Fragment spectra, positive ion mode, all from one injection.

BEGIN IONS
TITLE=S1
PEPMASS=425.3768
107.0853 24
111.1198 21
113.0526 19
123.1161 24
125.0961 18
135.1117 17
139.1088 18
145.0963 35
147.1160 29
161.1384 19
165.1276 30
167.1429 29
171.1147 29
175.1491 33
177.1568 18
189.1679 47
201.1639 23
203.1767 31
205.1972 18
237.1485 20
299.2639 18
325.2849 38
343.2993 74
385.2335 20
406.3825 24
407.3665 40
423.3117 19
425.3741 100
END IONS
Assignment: The ion is C30H49O+. Much of the strong signal is not assigned to this ion. tR 8.1 min.

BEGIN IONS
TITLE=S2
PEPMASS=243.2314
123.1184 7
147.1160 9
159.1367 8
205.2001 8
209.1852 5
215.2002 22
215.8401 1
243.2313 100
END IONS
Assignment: Best ion formula, uncertain: C15H31O2+. (p = 0.80). tR 7.9 min.
Structure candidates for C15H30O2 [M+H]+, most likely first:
Ethyl tridecanoate, CCCCCCCCCCCCC(=O)OCC: 0.27
3-methylpentyl nonanoate, CCCCCCCCC(=O)OCCC(C)CC: 0.12
Hexyl nonanoate, CCCCCCCCC(=O)OCCCCCC: 0.08
Hexyl isononanoate, CCCCCCOC(=O)CCCCCC(C)C: 0.06
not listed: 0.47
Annotated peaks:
243.2313: precursor
215.2002: C13H27O2+
159.1367: C9H19O2+

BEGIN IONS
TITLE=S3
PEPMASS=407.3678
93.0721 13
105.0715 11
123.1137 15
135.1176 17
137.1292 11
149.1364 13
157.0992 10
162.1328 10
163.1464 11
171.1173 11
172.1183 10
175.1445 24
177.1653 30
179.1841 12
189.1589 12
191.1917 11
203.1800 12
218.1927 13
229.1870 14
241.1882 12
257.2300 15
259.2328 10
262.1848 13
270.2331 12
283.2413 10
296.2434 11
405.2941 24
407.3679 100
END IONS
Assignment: Best ion formula, uncertain: C30H47+. This scan alone may not settle the call. tR 8.1 min.

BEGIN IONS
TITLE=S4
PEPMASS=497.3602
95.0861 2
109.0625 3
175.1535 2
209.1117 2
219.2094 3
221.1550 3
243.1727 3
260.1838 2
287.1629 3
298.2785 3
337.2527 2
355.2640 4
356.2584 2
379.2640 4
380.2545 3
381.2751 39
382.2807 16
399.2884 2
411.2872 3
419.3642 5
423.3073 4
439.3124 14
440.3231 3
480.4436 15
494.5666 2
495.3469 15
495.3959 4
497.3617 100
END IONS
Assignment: Ion C30H50NaO4+, likely [M+Na]+ of C30H50O4; structure open. This scan alone may not settle the call. (p = 0.89). tR 7.9 min.
Annotated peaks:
497.3617: precursor
381.2751: C24H38NaO2+
355.2640: C24H35O2+
109.0625: C5H10NaO+
95.0861: C7H11+

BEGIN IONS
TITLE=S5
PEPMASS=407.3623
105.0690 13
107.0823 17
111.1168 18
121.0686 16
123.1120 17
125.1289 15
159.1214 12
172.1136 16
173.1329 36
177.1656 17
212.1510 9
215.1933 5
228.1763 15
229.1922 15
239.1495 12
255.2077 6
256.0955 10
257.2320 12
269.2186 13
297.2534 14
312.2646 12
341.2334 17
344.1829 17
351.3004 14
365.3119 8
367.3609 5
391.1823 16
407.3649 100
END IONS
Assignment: Neutral losses: C4H8 to 351.3004. Low-mass fragments fit 173.1329 C13H17+, 111.1168 C8H15+. tR 8.1 min.

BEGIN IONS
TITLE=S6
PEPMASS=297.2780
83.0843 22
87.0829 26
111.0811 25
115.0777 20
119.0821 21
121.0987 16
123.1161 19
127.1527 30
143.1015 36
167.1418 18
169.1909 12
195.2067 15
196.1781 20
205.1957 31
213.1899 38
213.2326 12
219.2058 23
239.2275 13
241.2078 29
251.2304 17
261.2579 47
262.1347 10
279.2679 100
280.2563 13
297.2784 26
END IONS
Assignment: Ion C19H37O2+, likely [M+H]+ of C19H36O2; structure open. Much of the strong signal is not assigned to this ion. tR 8.1 min.

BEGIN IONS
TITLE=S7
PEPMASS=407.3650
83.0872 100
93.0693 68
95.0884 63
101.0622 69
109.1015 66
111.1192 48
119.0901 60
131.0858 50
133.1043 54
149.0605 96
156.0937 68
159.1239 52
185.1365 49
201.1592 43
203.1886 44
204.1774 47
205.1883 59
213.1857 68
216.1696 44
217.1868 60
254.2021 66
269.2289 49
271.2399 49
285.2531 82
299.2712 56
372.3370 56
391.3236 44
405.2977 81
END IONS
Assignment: Best ion formula, uncertain: C30H47+. This scan alone may not settle the call. Much of the strong signal is not assigned to this ion. tR 8.0 min.

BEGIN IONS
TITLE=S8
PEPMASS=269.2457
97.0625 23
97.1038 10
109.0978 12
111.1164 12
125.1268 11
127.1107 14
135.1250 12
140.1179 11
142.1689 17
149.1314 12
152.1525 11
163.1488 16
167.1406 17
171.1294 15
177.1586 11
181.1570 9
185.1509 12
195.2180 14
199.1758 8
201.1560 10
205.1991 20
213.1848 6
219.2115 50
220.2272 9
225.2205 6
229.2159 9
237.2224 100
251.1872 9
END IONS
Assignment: Tentative formulas, best first: C17H33O2+ (score 0.34, explains 33%). Low-mass fragments fit 111.1164 C8H15+. tR 8.1 min.

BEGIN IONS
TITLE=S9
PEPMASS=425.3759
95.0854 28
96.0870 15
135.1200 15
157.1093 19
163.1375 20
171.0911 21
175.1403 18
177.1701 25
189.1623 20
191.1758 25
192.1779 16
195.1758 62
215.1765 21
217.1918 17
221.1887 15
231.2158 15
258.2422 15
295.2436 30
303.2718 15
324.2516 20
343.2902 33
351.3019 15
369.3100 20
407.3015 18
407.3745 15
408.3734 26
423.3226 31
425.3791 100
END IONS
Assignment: Best ion formula, uncertain: C30H49O+. This scan alone may not settle the call. Much of the strong signal is not assigned to this ion. tR 8.1 min.

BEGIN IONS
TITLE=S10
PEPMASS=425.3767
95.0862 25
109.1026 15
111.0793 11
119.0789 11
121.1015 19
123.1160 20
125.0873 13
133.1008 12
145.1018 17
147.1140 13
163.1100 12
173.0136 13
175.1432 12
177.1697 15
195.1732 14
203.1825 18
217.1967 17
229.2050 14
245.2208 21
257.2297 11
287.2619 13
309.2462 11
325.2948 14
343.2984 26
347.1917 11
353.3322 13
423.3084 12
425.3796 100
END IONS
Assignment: The ion is C30H49O+. tR 8.0 min.

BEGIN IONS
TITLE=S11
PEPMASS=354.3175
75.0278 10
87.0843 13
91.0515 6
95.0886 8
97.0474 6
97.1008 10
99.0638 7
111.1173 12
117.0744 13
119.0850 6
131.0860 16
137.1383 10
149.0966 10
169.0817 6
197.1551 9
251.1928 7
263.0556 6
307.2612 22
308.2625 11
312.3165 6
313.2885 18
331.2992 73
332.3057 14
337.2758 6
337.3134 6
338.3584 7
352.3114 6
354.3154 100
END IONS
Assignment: Low-mass fragments fit 149.0966 C10H13O+, 131.0860 C10H11+, 119.0850 C9H11+, 111.1173 C8H15+, 97.1008 C7H13+. tR 8.1 min.

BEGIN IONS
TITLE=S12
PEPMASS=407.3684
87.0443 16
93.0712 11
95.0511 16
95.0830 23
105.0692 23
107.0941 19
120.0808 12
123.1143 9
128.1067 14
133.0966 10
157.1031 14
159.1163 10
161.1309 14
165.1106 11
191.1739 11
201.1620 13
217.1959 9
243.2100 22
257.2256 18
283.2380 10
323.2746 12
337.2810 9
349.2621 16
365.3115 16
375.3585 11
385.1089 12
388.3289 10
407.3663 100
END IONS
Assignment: Low-mass fragments fit 159.1163 C12H15+, 120.0808 C8H10N+, 87.0443 C4H7O2+. Possible markers: 120.0808 (phenylalanine immonium). tR 8.1 min.

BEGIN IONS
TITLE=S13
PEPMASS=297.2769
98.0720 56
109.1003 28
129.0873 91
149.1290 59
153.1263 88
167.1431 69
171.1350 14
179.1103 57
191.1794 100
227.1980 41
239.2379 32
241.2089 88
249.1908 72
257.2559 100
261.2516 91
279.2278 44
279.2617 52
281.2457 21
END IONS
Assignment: Best ion formula, uncertain: C19H37O2+. Much of the strong signal is not assigned to this ion. tR 8.1 min.

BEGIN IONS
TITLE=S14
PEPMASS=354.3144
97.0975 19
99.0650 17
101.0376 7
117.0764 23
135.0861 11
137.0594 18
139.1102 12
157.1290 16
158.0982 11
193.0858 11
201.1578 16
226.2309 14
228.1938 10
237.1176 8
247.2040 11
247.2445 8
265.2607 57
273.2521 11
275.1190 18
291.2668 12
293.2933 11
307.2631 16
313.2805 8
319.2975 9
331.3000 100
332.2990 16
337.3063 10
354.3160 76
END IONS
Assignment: Low-mass fragments fit 99.0650 C3H7N4+. tR 7.9 min.

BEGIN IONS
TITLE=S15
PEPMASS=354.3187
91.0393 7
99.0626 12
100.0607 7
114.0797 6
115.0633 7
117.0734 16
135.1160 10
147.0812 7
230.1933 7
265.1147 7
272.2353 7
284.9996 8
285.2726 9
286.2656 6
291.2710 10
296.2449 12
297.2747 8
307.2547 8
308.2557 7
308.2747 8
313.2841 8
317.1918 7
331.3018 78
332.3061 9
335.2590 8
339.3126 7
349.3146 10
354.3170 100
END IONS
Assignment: Neutral losses: C2H6O to 308.2747. Low-mass fragments fit 91.0393 C3H7O3+. tR 8.1 min.

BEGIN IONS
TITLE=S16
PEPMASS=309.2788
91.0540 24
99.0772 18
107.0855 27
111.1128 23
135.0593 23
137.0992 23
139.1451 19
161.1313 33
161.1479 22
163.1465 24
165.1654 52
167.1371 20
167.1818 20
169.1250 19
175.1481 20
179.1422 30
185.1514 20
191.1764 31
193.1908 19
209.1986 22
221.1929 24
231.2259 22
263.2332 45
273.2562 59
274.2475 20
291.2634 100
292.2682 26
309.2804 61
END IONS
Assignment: The ion is C20H37O2+. Much of the strong signal is not assigned to this ion. tR 8.0 min.

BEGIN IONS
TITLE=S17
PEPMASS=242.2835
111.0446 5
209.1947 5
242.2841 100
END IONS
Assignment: Best ion formula, uncertain: C16H36N+. This scan alone may not settle the call. tR 8.1 min.

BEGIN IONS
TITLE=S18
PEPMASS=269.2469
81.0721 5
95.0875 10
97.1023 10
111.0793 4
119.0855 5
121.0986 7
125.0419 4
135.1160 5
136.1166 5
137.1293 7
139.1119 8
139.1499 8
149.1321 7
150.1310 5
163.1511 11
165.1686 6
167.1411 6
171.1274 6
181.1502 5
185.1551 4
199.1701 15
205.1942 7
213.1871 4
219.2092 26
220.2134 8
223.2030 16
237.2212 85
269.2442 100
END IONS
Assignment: Tentative formulas, best first: C17H33O2+ (score 0.51, explains 40%). Top candidate: [M+H]+ of C17H32O2. If C17H33O2+: assigned ions: 237.2212 C16H29O+, 219.2092 C16H27+, 205.1942 C15H25+, 199.1701 C12H23O2+, 139.1119 C9H15O+, 135.1160 C10H15+, 119.0855 C9H11+, 111.0793 C7H11O+. Neutral losses: CH4O to 237.2212. tR 8.1 min.

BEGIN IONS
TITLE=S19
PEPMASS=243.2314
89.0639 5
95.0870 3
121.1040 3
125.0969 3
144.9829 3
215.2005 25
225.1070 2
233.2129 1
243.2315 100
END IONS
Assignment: Tentatively the lipid FA 13:0 ethyl ester (C15H30O2, [M+H]+). (p = 0.51). tR 7.9 min.
Annotated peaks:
243.2315: precursor
215.2005: C13H27O2+
125.0969: C8H13O+

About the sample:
Source: Homo sapiens
Mass spectrometer: maXis
Preparation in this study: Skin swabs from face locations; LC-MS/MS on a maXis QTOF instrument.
Time: day 14, 4 hours after use
Material: facial skin swab
Treatment: Colgate facial cleanser
Dataset: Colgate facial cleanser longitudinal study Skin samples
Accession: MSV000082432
